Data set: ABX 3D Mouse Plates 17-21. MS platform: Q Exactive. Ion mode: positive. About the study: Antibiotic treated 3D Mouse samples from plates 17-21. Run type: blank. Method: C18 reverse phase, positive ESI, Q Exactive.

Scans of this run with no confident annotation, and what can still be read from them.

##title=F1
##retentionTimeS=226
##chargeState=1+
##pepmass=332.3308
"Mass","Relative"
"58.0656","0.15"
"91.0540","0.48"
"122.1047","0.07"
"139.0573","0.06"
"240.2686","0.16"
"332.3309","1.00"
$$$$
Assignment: [M]+ of C23H42N; probably Benzyl-dimethyl-tetradecylammonium, CCCCCCCCCCCCCC[N+](C)(C)Cc1ccccc1 or a near isomer. Likely class: Benzene and substituted derivatives. (p = 0.72).
Structure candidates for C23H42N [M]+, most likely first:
- Benzyl-dimethyl-tetradecylammonium, CCCCCCCCCCCCCC[N+](C)(C)Cc1ccccc1: 72%
- benzyl-dimethyl-(2-pentylnonyl)azanium, CCCCCCCC(CCCCC)C[N+](C)(C)Cc1ccccc1: 3%
- something else: 25%

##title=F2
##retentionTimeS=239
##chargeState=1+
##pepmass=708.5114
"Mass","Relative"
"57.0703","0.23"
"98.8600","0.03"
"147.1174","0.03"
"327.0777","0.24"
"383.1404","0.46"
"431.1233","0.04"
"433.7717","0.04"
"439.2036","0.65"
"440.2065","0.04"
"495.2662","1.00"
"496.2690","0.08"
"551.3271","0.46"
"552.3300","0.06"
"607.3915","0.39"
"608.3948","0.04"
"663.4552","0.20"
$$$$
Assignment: Formula candidates: C44H71NO4P+ (77% of fragment height). Precursor loses C2H7N to 663.4552.

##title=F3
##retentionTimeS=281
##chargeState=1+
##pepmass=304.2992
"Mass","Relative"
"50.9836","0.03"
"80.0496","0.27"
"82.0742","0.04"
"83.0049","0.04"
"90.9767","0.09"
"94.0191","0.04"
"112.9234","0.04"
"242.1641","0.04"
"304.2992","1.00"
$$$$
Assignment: The ion is C21H38N+.

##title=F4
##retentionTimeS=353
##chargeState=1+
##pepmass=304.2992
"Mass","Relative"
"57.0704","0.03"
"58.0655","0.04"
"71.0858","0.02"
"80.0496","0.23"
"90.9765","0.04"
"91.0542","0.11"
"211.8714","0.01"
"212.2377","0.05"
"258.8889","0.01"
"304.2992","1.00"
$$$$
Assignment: Tentatively Benzododecinium, CCCCCCCCCCCC[N+](C)(C)Cc1ccccc1 or a related isomer (C21H38N, [M]+). (p = 0.70).
Structure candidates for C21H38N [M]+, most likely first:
- Benzododecinium, CCCCCCCCCCCC[N+](C)(C)Cc1ccccc1: 70%
- Cetylpyridinium, CCCCCCCCCCCCCCCC[n+]1ccccc1: 6%
- something else: 24%

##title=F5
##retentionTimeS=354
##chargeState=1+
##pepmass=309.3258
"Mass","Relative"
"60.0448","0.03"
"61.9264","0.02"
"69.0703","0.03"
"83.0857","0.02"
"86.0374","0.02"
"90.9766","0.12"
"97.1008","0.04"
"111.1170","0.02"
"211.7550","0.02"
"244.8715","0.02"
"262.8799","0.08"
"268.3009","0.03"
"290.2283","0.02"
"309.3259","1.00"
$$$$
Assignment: Unknown.

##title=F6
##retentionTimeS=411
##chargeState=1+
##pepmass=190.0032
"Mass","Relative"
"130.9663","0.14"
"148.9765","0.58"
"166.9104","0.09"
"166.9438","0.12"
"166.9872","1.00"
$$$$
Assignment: Reads as inorganic or metal-containing ion. (p = 0.80)

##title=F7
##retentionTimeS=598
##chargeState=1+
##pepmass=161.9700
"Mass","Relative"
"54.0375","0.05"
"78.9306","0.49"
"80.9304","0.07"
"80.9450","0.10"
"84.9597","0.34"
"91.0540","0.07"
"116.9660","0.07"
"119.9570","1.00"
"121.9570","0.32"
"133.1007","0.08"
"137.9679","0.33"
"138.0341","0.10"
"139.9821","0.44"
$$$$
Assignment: Reads as inorganic or metal-containing ion. (p = 0.80)

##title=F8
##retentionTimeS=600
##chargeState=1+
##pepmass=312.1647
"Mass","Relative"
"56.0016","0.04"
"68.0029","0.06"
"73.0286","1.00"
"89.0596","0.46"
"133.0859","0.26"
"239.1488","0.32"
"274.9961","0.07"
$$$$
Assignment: Likely formula C12H22O8 ([M+NH4]+, ion C12H26NO8+). Likely class: Carboxylic acids and derivatives. (p = 0.74).
Structure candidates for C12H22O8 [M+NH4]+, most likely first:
- O=COCCOCCOCCOCCOCCOC=O (in silico): 18%
- something else: 82%

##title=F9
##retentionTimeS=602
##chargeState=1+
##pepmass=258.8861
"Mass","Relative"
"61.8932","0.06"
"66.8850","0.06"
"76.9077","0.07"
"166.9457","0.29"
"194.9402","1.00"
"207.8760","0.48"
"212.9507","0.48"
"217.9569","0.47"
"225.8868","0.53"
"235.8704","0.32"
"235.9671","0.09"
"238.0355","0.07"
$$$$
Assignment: Reads as inorganic or metal-containing ion. (p = 0.80)

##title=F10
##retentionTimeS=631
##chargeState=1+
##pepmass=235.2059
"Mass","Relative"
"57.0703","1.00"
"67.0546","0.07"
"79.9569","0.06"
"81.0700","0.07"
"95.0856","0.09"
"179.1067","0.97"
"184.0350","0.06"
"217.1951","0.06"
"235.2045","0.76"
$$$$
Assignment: Best ion formula, uncertain: C16H27O+. (p = 0.60)

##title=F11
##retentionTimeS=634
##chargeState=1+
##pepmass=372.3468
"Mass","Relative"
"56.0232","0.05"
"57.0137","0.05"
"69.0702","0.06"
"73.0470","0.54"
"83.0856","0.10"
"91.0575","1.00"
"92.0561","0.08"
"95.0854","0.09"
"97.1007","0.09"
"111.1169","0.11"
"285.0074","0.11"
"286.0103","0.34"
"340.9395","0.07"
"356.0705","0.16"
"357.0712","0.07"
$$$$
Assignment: No annotation.

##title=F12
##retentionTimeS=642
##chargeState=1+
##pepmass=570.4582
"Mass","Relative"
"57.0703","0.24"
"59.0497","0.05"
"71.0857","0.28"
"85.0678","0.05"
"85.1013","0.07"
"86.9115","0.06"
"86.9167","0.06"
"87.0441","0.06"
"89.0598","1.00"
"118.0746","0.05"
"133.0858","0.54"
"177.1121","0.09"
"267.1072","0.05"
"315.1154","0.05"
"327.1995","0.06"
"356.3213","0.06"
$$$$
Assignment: Tentatively CCCCCCCCCCCCCOCCOCCOCCOCCOCCOCCOCCOCCO or a related isomer (C29H60O9, [M+NH4]+). Likely class: Organooxygen compounds. (p = 0.53).
Structure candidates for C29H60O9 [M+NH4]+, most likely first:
- CCCCCCCCCCCCCOCCOCCOCCOCCOCCOCCOCCOCCO: 53%
- CC(C)CCCCCCCCCCOCCOCCOCCOCCOCCOCCOCCOCCO: 5%
- CCCCCCCCCCCC(C)OCCOCCOCCOCCOCCOCCOCCOCCO: 4%
- something else: 38%

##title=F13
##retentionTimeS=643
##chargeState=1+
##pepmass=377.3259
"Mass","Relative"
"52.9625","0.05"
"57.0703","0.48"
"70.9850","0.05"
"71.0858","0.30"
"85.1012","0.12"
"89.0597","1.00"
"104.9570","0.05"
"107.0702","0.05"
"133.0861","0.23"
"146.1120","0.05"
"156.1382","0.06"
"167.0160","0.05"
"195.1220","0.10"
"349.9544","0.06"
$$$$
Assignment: Tentatively 2-[2-[2-(2-tridecoxyethoxy)ethoxy]ethoxy]ethanol, CCCCCCCCCCCCCOCCOCCOCCOCCO or a related isomer (C21H44O5, [M+H]+). Likely class: Organooxygen compounds. (p = 0.52).
Structure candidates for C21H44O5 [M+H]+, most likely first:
- 2-[2-[2-(2-tridecoxyethoxy)ethoxy]ethoxy]ethanol, CCCCCCCCCCCCCOCCOCCOCCOCCO: 41%
- something else: 59%

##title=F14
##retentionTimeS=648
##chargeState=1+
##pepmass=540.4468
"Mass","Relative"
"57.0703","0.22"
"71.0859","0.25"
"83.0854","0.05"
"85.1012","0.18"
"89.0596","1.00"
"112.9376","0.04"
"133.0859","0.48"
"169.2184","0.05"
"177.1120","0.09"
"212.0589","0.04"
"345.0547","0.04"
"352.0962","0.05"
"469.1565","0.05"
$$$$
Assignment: Tentatively CCCCCCCCCCCCCCOCCOCCOCCOCCOCCOCCOCCO or a related isomer (C28H58O8, [M+NH4]+). (p = 0.52).
Structure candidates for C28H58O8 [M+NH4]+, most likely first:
- CCCCCCCCCCCCCCOCCOCCOCCOCCOCCOCCOCCO: 36%
- something else: 64%

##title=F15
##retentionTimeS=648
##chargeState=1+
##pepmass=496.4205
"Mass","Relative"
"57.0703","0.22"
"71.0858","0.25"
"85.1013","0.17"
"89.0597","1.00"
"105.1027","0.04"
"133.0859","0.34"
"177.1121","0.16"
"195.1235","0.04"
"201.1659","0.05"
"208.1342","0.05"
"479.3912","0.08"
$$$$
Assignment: Tentatively 3,6,9,12,15,18-Hexaoxadotriacontan-1-ol, CCCCCCCCCCCCCCOCCOCCOCCOCCOCCOCCO or a related isomer (C26H54O7, [M+NH4]+). (p = 0.53).
Structure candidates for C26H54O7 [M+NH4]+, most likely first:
- 3,6,9,12,15,18-Hexaoxadotriacontan-1-ol, CCCCCCCCCCCCCCOCCOCCOCCOCCOCCOCCO: 35%
- something else: 65%

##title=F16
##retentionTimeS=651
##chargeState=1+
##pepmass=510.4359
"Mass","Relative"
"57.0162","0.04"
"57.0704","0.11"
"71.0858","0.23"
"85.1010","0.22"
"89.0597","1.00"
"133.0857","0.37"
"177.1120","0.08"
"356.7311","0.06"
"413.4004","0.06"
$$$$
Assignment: Tentatively CCCCCCCCCCCCCCCOCCOCCOCCOCCOCCOCCO or a related isomer (C27H56O7, [M+NH4]+). (p = 0.53).
Structure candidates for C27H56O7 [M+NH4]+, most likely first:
- CCCCCCCCCCCCCCCOCCOCCOCCOCCOCCOCCO: 38%
- something else: 62%

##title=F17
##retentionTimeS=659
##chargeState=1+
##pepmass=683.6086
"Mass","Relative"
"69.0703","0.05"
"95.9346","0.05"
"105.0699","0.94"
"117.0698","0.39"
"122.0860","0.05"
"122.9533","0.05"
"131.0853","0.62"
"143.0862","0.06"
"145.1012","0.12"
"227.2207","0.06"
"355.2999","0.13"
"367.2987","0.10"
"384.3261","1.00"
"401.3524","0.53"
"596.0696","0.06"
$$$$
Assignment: Formula candidates: C44H79N2O3+ (83% of fragment height). Top candidate: [M+H]+ of C44H78N2O3.

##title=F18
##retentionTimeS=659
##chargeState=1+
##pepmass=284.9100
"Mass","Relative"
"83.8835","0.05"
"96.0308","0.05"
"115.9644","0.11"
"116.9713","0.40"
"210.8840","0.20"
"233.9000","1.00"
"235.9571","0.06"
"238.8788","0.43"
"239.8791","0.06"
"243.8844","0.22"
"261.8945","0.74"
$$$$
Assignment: Reads as inorganic or metal-containing ion. (p = 0.80)

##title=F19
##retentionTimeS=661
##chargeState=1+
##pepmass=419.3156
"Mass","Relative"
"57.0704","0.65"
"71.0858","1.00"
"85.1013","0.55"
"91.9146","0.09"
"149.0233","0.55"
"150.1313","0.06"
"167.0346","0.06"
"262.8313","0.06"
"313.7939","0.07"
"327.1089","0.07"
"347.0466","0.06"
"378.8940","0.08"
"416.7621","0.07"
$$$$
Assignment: Likely formula C26H42O4 ([M+H]+, ion C26H43O4+). Likely class: Benzene and substituted derivatives. (p = 0.95).
Structure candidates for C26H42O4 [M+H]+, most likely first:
- Diisononyl phthalate, CC(C)CCCCCCOC(=O)c1ccccc1C(=O)OCCCCCCC(C)C: 30%
- Bis(3,5,5-trimethylhexyl) phthalate, CC(CCOC(=O)c1ccccc1C(=O)OCCC(C)CC(C)(C)C)CC(C)(C)C: 5%
- bis(2,4-dimethylheptyl) benzene-1,2-dicarboxylate, CCCC(C)CC(C)COC(=O)c1ccccc1C(=O)OCC(C)CC(C)CCC: 3%
- something else: 62%

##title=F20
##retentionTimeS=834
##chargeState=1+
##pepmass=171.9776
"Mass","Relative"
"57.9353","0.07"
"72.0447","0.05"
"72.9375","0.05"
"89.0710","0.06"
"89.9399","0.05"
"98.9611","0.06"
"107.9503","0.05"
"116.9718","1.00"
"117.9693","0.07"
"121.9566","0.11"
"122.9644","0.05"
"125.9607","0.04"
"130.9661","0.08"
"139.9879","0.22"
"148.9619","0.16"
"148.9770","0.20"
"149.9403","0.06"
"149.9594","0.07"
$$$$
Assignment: Reads as inorganic or metal-containing ion. (p = 0.80)

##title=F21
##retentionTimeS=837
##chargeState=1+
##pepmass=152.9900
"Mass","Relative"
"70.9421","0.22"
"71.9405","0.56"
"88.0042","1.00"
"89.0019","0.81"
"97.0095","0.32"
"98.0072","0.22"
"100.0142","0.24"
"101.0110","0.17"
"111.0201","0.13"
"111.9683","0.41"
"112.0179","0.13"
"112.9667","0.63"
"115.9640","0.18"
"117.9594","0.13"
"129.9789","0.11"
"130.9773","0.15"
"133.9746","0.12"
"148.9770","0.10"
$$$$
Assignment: Reads as inorganic or metal-containing ion. A better scan would help confirm this. (p = 0.78)

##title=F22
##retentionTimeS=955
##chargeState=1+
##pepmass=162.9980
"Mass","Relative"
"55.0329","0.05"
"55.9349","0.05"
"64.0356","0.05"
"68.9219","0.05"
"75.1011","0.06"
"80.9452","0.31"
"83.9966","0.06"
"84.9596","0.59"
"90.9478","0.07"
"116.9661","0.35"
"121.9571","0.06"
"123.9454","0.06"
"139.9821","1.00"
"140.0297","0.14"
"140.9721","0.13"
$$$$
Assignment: Reads as inorganic or metal-containing ion. (p = 0.80)
